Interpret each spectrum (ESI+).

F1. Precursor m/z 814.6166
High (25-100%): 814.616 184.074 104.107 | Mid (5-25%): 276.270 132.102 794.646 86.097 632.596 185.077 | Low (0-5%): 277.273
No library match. No formula scored well. By mass alone: 132.102 C6H14NO2+, 104.107 C5H14NO+, 86.097 C5H12N+. Commonly read as 104.107 (choline), though other structures fit. Retention time: 1330 s.

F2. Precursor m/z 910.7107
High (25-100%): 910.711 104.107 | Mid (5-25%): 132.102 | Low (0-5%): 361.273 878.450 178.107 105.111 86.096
Ion formula probably C56H96NO8+. Retention time: 1302 s.
Peaks: 910.711 = C56H96NO8+ precursor; 361.273 = C23H37O3+; 178.107 = C7H16NO4+; 132.102 = C6H14NO2+; 104.107 = C5H14NO+

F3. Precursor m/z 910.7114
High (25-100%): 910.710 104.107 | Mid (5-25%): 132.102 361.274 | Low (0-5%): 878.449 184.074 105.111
Ion formula probably C56H96NO8+. Retention time: 1334 s.
Peaks: 910.710 = C56H96NO8+ precursor; 361.274 = C23H37O3+; 132.102 = C6H14NO2+; 104.107 = C5H14NO+

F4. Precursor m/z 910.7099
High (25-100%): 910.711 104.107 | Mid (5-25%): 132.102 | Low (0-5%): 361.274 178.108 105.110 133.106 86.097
Ion formula probably C56H96NO8+. Retention time: 1301 s.
Peaks: 910.711 = C56H96NO8+ precursor; 361.274 = C23H37O3+; 178.108 = C7H16NO4+; 132.102 = C6H14NO2+; 104.107 = C5H14NO+

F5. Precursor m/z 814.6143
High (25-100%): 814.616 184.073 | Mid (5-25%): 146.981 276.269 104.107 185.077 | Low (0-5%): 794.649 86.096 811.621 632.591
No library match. No formula scored well. By mass alone: 104.107 C5H14NO+, 86.096 C5H12N+. Retention time: 1315 s.

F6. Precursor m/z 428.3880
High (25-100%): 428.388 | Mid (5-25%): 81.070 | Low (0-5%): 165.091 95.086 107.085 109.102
Ion formula C29H50NO+; adduct and structure open. This scan alone may not settle the call. Retention time: 1311 s.
Peaks: 428.388 = C29H50NO+ precursor; 107.085 = C8H11+; 95.086 = C7H11+; 81.070 = C6H9+

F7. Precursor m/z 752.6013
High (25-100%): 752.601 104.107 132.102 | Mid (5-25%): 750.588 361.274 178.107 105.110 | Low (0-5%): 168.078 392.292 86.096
Ion formula probably C44H82NO8+. Retention time: 1332 s.
Peaks: 752.601 = C44H82NO8+ precursor; 361.274 = C23H37O3+; 178.107 = C7H16NO4+; 132.102 = C6H14NO2+; 104.107 = C5H14NO+

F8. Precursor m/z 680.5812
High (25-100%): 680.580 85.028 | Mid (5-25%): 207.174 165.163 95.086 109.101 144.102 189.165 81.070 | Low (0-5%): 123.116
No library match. Candidate ion formulas, none certain: C41H78NO6+ (88% of fragment height). Under C41H78NO6+: main product ions: 207.174 C14H23O+, 189.165 C14H21+, 165.163 C12H21+, 123.116 C9H15+, 109.101 C8H13+, 95.086 C7H11+, 85.028 C4H5O2+, 81.070 C6H9+. Retention time: 1334 s.

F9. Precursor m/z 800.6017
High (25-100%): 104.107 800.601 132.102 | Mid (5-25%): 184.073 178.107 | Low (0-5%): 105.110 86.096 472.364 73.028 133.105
Ion formula probably C48H82NO8+. Retention time: 1314 s.
Peaks: 800.601 = C48H82NO8+ precursor; 178.107 = C7H16NO4+; 132.102 = C6H14NO2+; 104.107 = C5H14NO+; 86.096 = C5H12N+

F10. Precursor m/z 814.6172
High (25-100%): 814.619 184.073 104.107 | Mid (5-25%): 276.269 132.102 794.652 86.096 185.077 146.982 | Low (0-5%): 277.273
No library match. No formula scored well. By mass alone: 132.102 C6H14NO2+, 104.107 C5H14NO+, 86.096 C5H12N+. Commonly read as 104.107 (choline), though other structures fit. Retention time: 1328 s.

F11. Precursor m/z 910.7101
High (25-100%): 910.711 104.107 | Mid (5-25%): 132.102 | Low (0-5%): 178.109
Ion formula probably C56H96NO8+. Retention time: 1288 s.
Peaks: 910.711 = C56H96NO8+ precursor; 132.102 = C6H14NO2+; 104.107 = C5H14NO+

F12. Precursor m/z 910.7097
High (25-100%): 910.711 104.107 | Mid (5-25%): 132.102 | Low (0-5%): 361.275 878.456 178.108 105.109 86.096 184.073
Ion formula probably C56H96NO8+. Retention time: 1303 s.
Peaks: 910.711 = C56H96NO8+ precursor; 361.275 = C23H37O3+; 178.108 = C7H16NO4+; 132.102 = C6H14NO2+; 104.107 = C5H14NO+; 86.096 = C5H12N+

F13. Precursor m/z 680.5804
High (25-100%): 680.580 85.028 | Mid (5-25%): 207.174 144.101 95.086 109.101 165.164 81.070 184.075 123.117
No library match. No formula scored well. By mass alone: 165.164 C12H21+, 123.117 C9H15+, 109.101 C8H13+, 95.086 C7H11+, 85.028 C4H5O2+, 81.070 C6H9+. Retention time: 1319 s.

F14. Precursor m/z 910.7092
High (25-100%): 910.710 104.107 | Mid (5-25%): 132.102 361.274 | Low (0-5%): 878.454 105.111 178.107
Ion formula probably C56H96NO8+. Retention time: 1319 s.
Peaks: 910.710 = C56H96NO8+ precursor; 361.274 = C23H37O3+; 178.107 = C7H16NO4+; 132.102 = C6H14NO2+; 104.107 = C5H14NO+

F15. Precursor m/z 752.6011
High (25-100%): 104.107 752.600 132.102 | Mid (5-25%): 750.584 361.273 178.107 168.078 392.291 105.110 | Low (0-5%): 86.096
Ion formula probably C44H82NO8+. Retention time: 1331 s.
Peaks: 752.600 = C44H82NO8+ precursor; 361.273 = C23H37O3+; 178.107 = C7H16NO4+; 132.102 = C6H14NO2+; 104.107 = C5H14NO+; 86.096 = C5H12N+

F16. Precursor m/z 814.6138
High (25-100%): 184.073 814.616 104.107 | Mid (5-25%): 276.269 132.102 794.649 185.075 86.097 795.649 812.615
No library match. No formula scored well. By mass alone: 104.107 C5H14NO+, 86.097 C5H12N+. Commonly read as 104.107 (choline), though other structures fit. Retention time: 1331 s.

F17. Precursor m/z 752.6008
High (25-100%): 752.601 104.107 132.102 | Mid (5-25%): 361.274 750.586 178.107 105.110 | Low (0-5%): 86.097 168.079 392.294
Ion formula probably C44H82NO8+. Retention time: 1334 s.
Peaks: 752.601 = C44H82NO8+ precursor; 361.274 = C23H37O3+; 178.107 = C7H16NO4+; 132.102 = C6H14NO2+; 104.107 = C5H14NO+

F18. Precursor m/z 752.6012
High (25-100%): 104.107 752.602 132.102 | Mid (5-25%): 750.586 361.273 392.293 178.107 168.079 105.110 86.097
Ion formula probably C44H82NO8+. Retention time: 1330 s.
Peaks: 752.602 = C44H82NO8+ precursor; 392.293 = C27H38NO+; 361.273 = C23H37O3+; 178.107 = C7H16NO4+; 132.102 = C6H14NO2+; 104.107 = C5H14NO+; 86.097 = C5H12N+

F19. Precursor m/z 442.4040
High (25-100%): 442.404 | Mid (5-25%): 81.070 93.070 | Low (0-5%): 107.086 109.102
Ion formula C30H52NO+; adduct and structure open. This scan alone may not settle the call. Retention time: 1317 s.
Peaks: 442.404 = C30H52NO+ precursor; 107.086 = C8H11+; 93.070 = C7H9+; 81.070 = C6H9+

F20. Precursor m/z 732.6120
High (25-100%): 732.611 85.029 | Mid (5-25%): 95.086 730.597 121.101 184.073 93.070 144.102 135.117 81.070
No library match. Candidate ion formulas, none certain: C45H82NO6+ (100% of fragment height). Under C45H82NO6+: fragments: 135.117 C10H15+, 121.101 C9H13+, 95.086 C7H11+, 93.070 C7H9+, 85.029 C4H5O2+, 81.070 C6H9+. Retention time: 1342 s.

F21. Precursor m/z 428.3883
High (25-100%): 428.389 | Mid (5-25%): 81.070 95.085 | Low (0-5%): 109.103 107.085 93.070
Ion formula C29H50NO+; adduct and structure open. This scan alone may not settle the call. Retention time: 1313 s.
Peaks: 428.389 = C29H50NO+ precursor; 107.085 = C8H11+; 95.085 = C7H11+; 93.070 = C7H9+; 81.070 = C6H9+

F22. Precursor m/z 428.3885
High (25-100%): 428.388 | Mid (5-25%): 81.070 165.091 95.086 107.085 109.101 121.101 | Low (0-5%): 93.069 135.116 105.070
Ion formula probably C29H50NO+. This scan alone may not settle the call. Retention time: 1299 s.
Peaks: 428.388 = C29H50NO+ precursor; 135.116 = C10H15+; 121.101 = C9H13+; 109.101 = C8H13+; 107.085 = C8H11+; 105.070 = C8H9+; 95.086 = C7H11+; 93.069 = C7H9+; 81.070 = C6H9+

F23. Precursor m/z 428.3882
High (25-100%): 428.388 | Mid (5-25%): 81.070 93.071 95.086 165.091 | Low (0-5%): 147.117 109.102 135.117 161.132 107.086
Ion formula probably C29H50NO+. This scan alone may not settle the call. Retention time: 1296 s.
Peaks: 428.388 = C29H50NO+ precursor; 161.132 = C12H17+; 147.117 = C11H15+; 135.117 = C10H15+; 109.102 = C8H13+; 107.086 = C8H11+; 95.086 = C7H11+; 93.071 = C7H9+; 81.070 = C6H9+

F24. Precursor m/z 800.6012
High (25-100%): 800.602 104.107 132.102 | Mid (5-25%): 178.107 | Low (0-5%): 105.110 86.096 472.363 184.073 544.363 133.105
Ion formula probably C48H82NO8+. Retention time: 1297 s.
Peaks: 800.602 = C48H82NO8+ precursor; 472.363 = C26H50NO6+; 178.107 = C7H16NO4+; 132.102 = C6H14NO2+; 104.107 = C5H14NO+; 86.096 = C5H12N+

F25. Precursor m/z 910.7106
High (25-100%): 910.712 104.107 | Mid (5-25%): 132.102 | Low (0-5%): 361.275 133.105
Ion formula probably C56H96NO8+. Retention time: 1285 s.
Peaks: 910.712 = C56H96NO8+ precursor; 361.275 = C23H37O3+; 132.102 = C6H14NO2+; 104.107 = C5H14NO+

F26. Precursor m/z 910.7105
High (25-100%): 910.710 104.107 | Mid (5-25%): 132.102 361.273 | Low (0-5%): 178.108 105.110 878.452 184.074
Ion formula probably C56H96NO8+. Retention time: 1317 s.
Peaks: 910.710 = C56H96NO8+ precursor; 361.273 = C23H37O3+; 178.108 = C7H16NO4+; 132.102 = C6H14NO2+; 104.107 = C5H14NO+

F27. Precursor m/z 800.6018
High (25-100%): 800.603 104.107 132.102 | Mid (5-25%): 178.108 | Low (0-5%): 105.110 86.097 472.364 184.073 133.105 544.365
Ion formula probably C48H82NO8+. Retention time: 1296 s.
Peaks: 800.603 = C48H82NO8+ precursor; 178.108 = C7H16NO4+; 132.102 = C6H14NO2+; 104.107 = C5H14NO+; 86.097 = C5H12N+

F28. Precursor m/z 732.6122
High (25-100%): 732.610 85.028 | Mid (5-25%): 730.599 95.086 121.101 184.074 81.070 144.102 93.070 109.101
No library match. Candidate ion formulas, none certain: C45H82NO6+ (100% of fragment height). Under C45H82NO6+: assigned ions: 121.101 C9H13+, 109.101 C8H13+, 95.086 C7H11+, 93.070 C7H9+, 85.028 C4H5O2+, 81.070 C6H9+. Retention time: 1341 s.

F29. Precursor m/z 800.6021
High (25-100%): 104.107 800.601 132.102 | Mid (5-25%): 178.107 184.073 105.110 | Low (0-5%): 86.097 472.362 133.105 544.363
Ion formula probably C48H82NO8+. Retention time: 1311 s.
Peaks: 800.601 = C48H82NO8+ precursor; 178.107 = C7H16NO4+; 132.102 = C6H14NO2+; 104.107 = C5H14NO+; 86.097 = C5H12N+

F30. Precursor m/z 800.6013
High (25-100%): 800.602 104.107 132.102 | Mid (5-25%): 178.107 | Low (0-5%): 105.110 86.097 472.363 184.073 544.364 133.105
Ion formula probably C48H82NO8+. Retention time: 1299 s.
Peaks: 800.602 = C48H82NO8+ precursor; 178.107 = C7H16NO4+; 132.102 = C6H14NO2+; 104.107 = C5H14NO+; 86.097 = C5H12N+

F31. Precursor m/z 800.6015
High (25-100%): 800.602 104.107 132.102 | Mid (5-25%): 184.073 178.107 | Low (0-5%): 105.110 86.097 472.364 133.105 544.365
Ion formula probably C48H82NO8+. Retention time: 1313 s.
Peaks: 800.602 = C48H82NO8+ precursor; 178.107 = C7H16NO4+; 132.102 = C6H14NO2+; 104.107 = C5H14NO+

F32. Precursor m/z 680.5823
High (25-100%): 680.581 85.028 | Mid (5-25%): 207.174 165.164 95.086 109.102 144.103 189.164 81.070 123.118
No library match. Candidate ion formulas, none certain: C41H78NO6+ (97% of fragment height). Under C41H78NO6+: main product ions: 207.174 C14H23O+, 189.164 C14H21+, 165.164 C12H21+, 123.118 C9H15+, 109.102 C8H13+, 95.086 C7H11+, 85.028 C4H5O2+, 81.070 C6H9+. Retention time: 1337 s.

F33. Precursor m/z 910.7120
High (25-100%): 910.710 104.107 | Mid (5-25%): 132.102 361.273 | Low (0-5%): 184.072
Ion formula probably C56H96NO8+. Retention time: 1343 s.
Peaks: 910.710 = C56H96NO8+ precursor; 361.273 = C23H37O3+; 132.102 = C6H14NO2+; 104.107 = C5H14NO+

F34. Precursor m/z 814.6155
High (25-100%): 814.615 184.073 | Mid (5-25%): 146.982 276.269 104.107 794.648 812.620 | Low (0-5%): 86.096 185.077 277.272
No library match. No formula scored well. By mass alone: 104.107 C5H14NO+, 86.096 C5H12N+. Retention time: 1313 s.

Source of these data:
Organism or sample type: Orbicella faveolata
Mass spectrometer: impact II
Preparation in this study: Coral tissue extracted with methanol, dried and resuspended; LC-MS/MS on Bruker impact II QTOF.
Time: Winter
Health: healthy (SCTLD absent)
Material: coral tissue extract
Setting: Sand
Data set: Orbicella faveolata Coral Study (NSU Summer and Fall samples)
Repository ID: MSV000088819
